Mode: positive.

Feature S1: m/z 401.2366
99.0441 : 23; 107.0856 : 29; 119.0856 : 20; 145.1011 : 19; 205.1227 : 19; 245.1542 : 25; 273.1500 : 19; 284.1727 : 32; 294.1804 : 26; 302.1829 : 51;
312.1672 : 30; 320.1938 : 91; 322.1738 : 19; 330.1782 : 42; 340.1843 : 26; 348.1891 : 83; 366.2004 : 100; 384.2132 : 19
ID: Losses from the precursor: H2O + NH3 to 366.2004. By mass alone: 145.1011 C11H13+, 119.0856 C9H11+, 107.0856 C8H11+, 99.0441 C5H7O2+. Elutes at 6.1 min.

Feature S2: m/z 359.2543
86.0602 : 4 (C4H8NO+); 86.0966 : 3 (C5H12N+); 98.0965 : 20 (C6H12N+); 114.0913 : 2 (C6H12NO+); 116.1071 : 33 (C6H14NO+); 128.1070 : 4 (C7H14NO+); 130.1591 : 20 (C8H20N+); 131.1625 : 4; 158.1176 : 2 (C8H16NO2+); 168.1021 : 4 (C9H14NO2+);
172.1334 : 11 (C9H18NO2+); 174.1492 : 3 (C9H20NO2+); 186.1125 : 8 (C9H16NO3+); 226.1439 : 12 (C12H20NO3+); 306.1016 : 2; 324.1119 : 4; 342.1217 : 2; 359.2545 : 100 (C18H35N2O5+ (precursor))
ID: Ion C18H35N2O5+, likely [M+H]+ of C18H34N2O5; structure open. (p = 0.76). Elutes at 2.9 min.

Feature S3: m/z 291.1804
85.0650 : 23 (C5H9O+); 97.1014 : 15 (C7H13+); 99.0442 : 18 (C5H7O2+); 103.0755 : 10 (C5H11O2+); 105.0700 : 23 (C8H9+); 107.0857 : 16 (C8H11+); 109.0648 : 12 (C7H9O+); 121.1013 : 14 (C9H13+); 125.0961 : 16 (C8H13O+); 145.1013 : 18 (C11H13+);
149.0965 : 10 (C10H13O+); 157.1013 : 13 (C12H13+); 159.1171 : 10 (C12H15+); 163.1121 : 14 (C11H15O+); 197.1174 : 23 (C11H17O3+ (C3H10O3 lost)); 215.1277 : 100 (C11H19O4+ (C3H8O2 lost)); 231.1386 : 12; 273.1716 : 13
ID: Ion C14H27O6+, likely [M+H]+ of C14H26O6; structure open. A better scan would help confirm this. (p = 0.90). Elutes at 7.1 min.

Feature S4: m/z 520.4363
81.0701 : 8 (C6H9+); 95.0855 : 18 (C7H11+); 112.0757 : 12 (C6H10NO+); 112.1123 : 11 (C7H14N+); 117.0910 : 12 (C6H13O2+); 127.0756 : 18 (C7H11O2+); 130.1226 : 13 (C7H16NO+); 147.1170 : 12 (C11H15+); 167.0554 : 8; 189.1274 : 18 (C13H17O+);
206.1547 : 9 (C13H20NO+); 207.1383 : 36 (C13H19O2+); 224.1647 : 100 (C13H22NO2+); 239.1645 : 65 (C14H23O3+); 256.1907 : 9 (C14H26NO3+); 299.0616 : 14; 300.0628 : 11; 488.4096 : 30 (C31H54NO3+ (CH4O lost))
ID: Ion C32H58NO4+, likely [M+H]+ of C32H57NO4; structure open. (p = 0.87). Elutes at 12.3 min.

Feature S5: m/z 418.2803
93.0700 : 11 (C7H9+); 95.0492 : 38 (C6H7O+); 109.0649 : 15 (C7H9O+); 123.0805 : 15 (C8H11O+); 137.0962 : 16 (C9H13O+); 139.0755 : 14 (C8H11O2+); 147.0805 : 12 (C10H11O+); 156.1385 : 19 (C9H18NO+); 165.0912 : 63 (C10H13O2+); 174.1490 : 35 (C9H20NO2+);
183.1018 : 53 (C10H15O3+); 201.1118 : 16 (C10H17O4+); 218.1754 : 26 (C11H24NO3+); 236.1859 : 100 (C11H26NO4+); 337.1286 : 15; 365.1232 : 16; 383.1331 : 16; 418.2791 : 51 (C21H40NO7+ (precursor))
ID: Best ion formula, uncertain: C21H40NO7+. The call may need more than this one scan. (p = 0.52). Elutes at 4.0 min.

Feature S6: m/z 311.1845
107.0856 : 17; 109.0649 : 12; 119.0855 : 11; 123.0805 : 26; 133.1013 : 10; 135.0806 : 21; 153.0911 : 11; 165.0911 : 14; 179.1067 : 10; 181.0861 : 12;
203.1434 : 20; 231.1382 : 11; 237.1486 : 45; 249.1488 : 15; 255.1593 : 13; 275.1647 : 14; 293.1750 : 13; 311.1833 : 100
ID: Losses from the precursor: H2O to 293.1750. By mass alone: 165.0911 C10H13O2+, 153.0911 C9H13O2+, 135.0806 C9H11O+, 133.1013 C10H13+, 123.0805 C8H11O+, 119.0855 C9H11+, 109.0649 C7H9O+, 107.0856 C8H11+. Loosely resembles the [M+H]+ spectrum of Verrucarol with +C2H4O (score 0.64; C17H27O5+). Elutes at 5.1 min.

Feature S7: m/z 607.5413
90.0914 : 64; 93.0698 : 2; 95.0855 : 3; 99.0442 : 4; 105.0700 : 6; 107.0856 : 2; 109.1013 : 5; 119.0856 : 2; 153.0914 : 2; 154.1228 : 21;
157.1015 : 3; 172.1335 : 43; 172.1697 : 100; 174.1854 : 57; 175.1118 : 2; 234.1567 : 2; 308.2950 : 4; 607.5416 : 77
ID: Candidate ion formulas, none certain: C37H71N2O4+ (score 0.80, explains 98%). If C37H71N2O4+: fragments: 308.2950 C20H38NO+, 174.1854 C10H24NO+, 172.1697 C10H22NO+, 172.1335 C9H18NO2+, 154.1228 C9H16NO+, 109.1013 C8H13+, 105.0700 C8H9+, 99.0442 C5H7O2+, 90.0914 C4H12NO+. Elutes at 10.4 min.

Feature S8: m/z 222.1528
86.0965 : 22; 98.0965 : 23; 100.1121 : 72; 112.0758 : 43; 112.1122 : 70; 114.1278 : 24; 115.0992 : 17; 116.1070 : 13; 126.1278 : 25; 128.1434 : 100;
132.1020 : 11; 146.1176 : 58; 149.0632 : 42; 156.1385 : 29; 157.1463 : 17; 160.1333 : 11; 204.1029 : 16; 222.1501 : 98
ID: By mass alone: 160.1333 C8H18NO2+, 146.1176 C7H16NO2+, 132.1020 C6H14NO2+, 128.1434 C8H18N+, 116.1070 C6H14NO+, 114.1278 C7H16N+, 100.1121 C6H14N+, 86.0965 C5H12N+. Candidate ion formulas, none certain: C10H24NO2S+ (score 0.48, explains 93%). Elutes at 1.1 min.

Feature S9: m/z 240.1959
95.0856 : 3; 105.0335 : 2; 106.0369 : 2; 109.1013 : 2; 111.0442 : 73 (C6H7O2+); 122.1047 : 2; 128.1435 : 12 (C8H18N+); 130.1592 : 100 (C8H20N+); 146.1046 : 3; 164.0790 : 3;
165.0912 : 6; 180.1833 : 2; 183.9889 : 3; 186.1361 : 2; 222.1589 : 2; 240.1963 : 10 (C14H26NO2+ (precursor))
ID: Ion C14H26NO2+, likely [M+H]+ of C14H25NO2; structure open. (p = 0.90). Elutes at 8.9 min.
Chance of each structure for C14H25NO2 [M+H]+: 45% [5-[(octylamino)methyl]furan-2-yl]methanol, CCCCCCCCNCc1ccc(CO)o1; 24% [5-[(dibutylamino)methyl]furan-2-yl]methanol, CCCCN(CCCC)Cc1ccc(CO)o1; 4% [5-[[bis(2-methylpropyl)amino]methyl]furan-2-yl]methanol, CC(C)CN(Cc1ccc(CO)o1)CC(C)C; 27% not listed

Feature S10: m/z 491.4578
93.0701 : 6 (C7H9+); 95.0855 : 5 (C7H11+); 105.0698 : 3; 107.0857 : 4; 109.1017 : 2; 110.0966 : 16 (C7H12N+); 111.1000 : 4; 123.0805 : 3; 165.0909 : 5 (C10H13O2+); 210.1853 : 100 (C13H24NO+);
216.0177 : 2; 227.2118 : 19 (C13H27N2O+); 358.1116 : 2; 375.3452 : 7; 426.0304 : 2; 459.3643 : 18; 474.4316 : 7 (C31H56NO2+ (NH3 lost)); 491.4521 : 9 (C31H59N2O2+ (precursor))
ID: Ion C31H59N2O2+, likely [M+H]+ of C31H58N2O2; structure open. (p = 0.71). Elutes at 11.6 min.

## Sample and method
Source given for the study: environmental samples
Acquired on: Q Exactive
Study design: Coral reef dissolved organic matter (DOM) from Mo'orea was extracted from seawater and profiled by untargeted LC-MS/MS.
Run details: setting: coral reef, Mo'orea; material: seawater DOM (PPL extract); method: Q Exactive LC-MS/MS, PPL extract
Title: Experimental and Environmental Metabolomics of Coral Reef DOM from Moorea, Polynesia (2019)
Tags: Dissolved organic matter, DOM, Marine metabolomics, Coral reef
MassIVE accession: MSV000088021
